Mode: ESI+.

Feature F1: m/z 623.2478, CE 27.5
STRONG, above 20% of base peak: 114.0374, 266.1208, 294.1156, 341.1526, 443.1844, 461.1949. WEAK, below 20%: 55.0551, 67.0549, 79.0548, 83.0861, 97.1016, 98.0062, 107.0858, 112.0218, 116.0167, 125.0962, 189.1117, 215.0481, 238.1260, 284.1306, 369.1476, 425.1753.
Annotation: By mass alone: 125.0962 C8H13O+, 97.1016 C7H13+, 79.0548 C6H7+. Formula: undetermined. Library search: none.

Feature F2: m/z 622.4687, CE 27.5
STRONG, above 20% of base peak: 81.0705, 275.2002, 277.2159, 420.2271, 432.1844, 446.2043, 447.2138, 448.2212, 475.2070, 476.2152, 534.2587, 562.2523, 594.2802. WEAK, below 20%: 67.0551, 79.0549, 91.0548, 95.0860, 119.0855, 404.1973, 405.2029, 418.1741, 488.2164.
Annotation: By mass alone: 91.0548 C7H7+, 81.0705 C6H9+, 79.0549 C6H7+. Commonly read as 91.0548 (benzyl or tropylium), though other structures fit. Formula: undetermined. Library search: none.

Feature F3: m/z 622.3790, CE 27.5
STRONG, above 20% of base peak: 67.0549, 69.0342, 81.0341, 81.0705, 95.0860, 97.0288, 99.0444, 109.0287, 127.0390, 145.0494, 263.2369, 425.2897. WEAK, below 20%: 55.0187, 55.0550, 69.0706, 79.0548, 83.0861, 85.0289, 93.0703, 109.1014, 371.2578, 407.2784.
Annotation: Tentatively CCCCCC=CCC=CCCCCCCCC(=O)OCC1OC(OC2OC(CO)C(O)C(O)C2O)C(O)C(O)C1O or a related isomer (C30H52O12, [M+NH4]+). Confidence 0.52.
Chance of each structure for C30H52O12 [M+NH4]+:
CCCCCC=CCC=CCCCCCCCC(=O)OCC1(OC2OC(CO)C(O)C(O)C2O)OC(CO)C(O)C1O, p=6%
CCCCCC=CCC=CCCCCCCCC(=O)OCC1OC(OC2(CO)OC(CO)C(O)C2O)C(O)C(O)C1O, p=6%
CCCCCC=CCC=CCCCCCCCC(=O)OCC1OC(CO)(OC2OC(CO)C(O)C(O)C2O)C(O)C1O, p=3%
CCCCCC=CCC=CCCCCCCCC(=O)OCC1OC(OC2OC(CO)C(O)C(O)C2O)C(O)C(O)C1O, p=3%
something else, p=82%

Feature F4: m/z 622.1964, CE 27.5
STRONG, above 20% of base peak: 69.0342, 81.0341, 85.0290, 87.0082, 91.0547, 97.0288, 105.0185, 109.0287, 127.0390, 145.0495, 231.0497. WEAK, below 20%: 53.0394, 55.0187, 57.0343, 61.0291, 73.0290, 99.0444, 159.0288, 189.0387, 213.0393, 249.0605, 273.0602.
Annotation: By mass alone: 127.0390 C6H7O3+, 91.0547 C7H7+, 85.0290 C4H5O2+. Commonly read as 91.0547 (benzyl or tropylium), though other structures fit. Formula candidates: C25H36NO17+ 0.52. The first would be C25H32O17 as [M+NH4]+. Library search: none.

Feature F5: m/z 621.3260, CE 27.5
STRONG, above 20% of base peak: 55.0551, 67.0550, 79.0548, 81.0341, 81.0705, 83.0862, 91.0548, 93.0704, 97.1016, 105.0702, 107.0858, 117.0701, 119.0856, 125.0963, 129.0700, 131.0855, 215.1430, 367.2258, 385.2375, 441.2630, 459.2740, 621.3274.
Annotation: Mass differences fit C6H10O5 to 459.2740, C6H12O6 to 441.2630. Fragment formulas: 459.2740 C27H39O6+, 81.0705 C6H9+. Best ion formula, uncertain: C33H49O11+. Confidence 0.77.

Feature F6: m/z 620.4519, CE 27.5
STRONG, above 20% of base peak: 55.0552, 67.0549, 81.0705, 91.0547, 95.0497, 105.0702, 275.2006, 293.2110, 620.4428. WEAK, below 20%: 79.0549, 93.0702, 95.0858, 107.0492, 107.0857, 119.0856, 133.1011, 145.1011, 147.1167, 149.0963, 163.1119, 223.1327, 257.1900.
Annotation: By mass alone: 105.0702 C8H9+, 95.0497 C6H7O+, 91.0547 C7H7+. Commonly read as 91.0547 (benzyl or tropylium), though other structures fit. Formula: undetermined. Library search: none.

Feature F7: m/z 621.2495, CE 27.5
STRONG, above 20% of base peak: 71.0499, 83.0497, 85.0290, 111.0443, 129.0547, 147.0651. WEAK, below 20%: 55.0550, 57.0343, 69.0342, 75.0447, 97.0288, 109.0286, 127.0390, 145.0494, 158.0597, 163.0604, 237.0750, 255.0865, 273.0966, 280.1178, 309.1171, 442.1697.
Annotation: Best ion formula, uncertain: C26H41N2O15+. Confidence 0.59.

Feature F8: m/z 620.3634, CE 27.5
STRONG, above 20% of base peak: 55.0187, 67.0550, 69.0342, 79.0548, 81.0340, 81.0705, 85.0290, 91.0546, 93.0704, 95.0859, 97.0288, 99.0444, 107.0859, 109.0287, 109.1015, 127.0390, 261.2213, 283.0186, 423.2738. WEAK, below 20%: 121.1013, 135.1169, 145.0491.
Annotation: Main product ions: 127.0390 C6H7O3+, 99.0444 C5H7O2+, 81.0705 C6H9+, 67.0550 C5H7+. Tentatively CCC=CCC=CCC=CCCCCCCCC(=O)OCC1OC(CO)(OC2OC(CO)C(O)C(O)C2O)C(O)C1O or a related isomer (C30H50O12, [M+NH4]+). Confidence 0.51.
Chance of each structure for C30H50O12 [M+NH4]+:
CCC=CCC=CCC=CCCCCCCCC(=O)OCC1OC(CO)(OC2OC(CO)C(O)C(O)C2O)C(O)C1O, p=8%
CCC=CCC=CCC=CCCCCCCCC(=O)OCC1OC(OC2(CO)OC(CO)C(O)C2O)C(O)C(O)C1O, p=7%
CCC=CCC=CCC=CCCCCCCCC(=O)OCC1(OC2OC(CO)C(O)C(O)C2O)OC(CO)C(O)C1O, p=7%
something else, p=78%

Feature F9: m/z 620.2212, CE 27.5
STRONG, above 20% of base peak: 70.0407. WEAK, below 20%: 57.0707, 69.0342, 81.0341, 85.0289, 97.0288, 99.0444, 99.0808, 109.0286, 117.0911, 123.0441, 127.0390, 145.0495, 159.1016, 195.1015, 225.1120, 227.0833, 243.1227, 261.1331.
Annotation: By mass alone: 127.0390 C6H7O3+, 99.0808 C6H11O+, 85.0289 C4H5O2+. Formula: undetermined. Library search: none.

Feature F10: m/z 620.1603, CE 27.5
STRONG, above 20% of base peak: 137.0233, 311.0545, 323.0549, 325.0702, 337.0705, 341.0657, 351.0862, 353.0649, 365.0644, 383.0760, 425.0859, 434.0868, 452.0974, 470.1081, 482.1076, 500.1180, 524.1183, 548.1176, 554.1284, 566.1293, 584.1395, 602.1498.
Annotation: Mass differences fit 3 H2O to 566.1293. Peaks explained: 584.1395 C28H26NO13+, 524.1183 C26H22NO11+, 470.1081 C23H20NO10+, 323.0549 C18H11O6+. Likely formula C28H29NO15 ([M+H]+, ion C28H30NO15+). Confidence 0.76.

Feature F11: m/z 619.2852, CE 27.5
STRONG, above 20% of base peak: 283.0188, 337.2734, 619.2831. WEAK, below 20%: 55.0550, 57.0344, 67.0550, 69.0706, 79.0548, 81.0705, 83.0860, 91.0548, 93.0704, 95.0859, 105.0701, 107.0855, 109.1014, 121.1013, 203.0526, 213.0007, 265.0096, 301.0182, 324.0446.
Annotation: Probably LPI 18:2, C27H49O12P, as [M+Na]+. Confidence 0.89.

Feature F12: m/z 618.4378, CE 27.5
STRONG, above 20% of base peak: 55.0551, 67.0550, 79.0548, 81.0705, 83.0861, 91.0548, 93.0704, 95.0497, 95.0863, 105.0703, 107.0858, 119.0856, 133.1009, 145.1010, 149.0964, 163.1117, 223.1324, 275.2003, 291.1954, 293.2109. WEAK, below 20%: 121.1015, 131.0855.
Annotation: Likely formula C36H56O7 ([M+NH4]+, ion C36H60NO7+). Confidence 0.82.

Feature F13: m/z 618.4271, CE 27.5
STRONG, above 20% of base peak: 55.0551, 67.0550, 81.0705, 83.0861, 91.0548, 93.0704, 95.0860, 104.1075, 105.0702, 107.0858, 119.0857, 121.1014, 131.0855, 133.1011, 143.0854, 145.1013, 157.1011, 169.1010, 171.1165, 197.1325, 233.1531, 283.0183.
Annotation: By mass alone: 145.1013 C11H13+, 119.0857 C9H11+, 105.0702 C8H9+. Formula: undetermined. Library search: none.

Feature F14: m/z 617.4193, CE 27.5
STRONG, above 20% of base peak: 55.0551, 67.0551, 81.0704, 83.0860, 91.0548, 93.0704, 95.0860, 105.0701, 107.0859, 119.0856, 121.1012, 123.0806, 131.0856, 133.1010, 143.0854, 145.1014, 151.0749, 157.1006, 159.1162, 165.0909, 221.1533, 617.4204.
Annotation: Likely formula C40H56O5 ([M+H]+, ion C40H57O5+). Confidence 0.85.

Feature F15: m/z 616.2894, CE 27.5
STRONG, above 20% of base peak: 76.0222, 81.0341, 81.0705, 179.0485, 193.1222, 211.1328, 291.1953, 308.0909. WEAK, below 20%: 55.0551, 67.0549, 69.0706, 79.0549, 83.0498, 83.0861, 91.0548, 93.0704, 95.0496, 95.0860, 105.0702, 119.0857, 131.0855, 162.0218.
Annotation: By mass alone: 83.0861 C6H11+, 81.0705 C6H9+, 81.0341 C5H5O+. Formula: undetermined. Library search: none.

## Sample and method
Source given for the study: Passiflora edulis
Instrument: Q Exactive
Title: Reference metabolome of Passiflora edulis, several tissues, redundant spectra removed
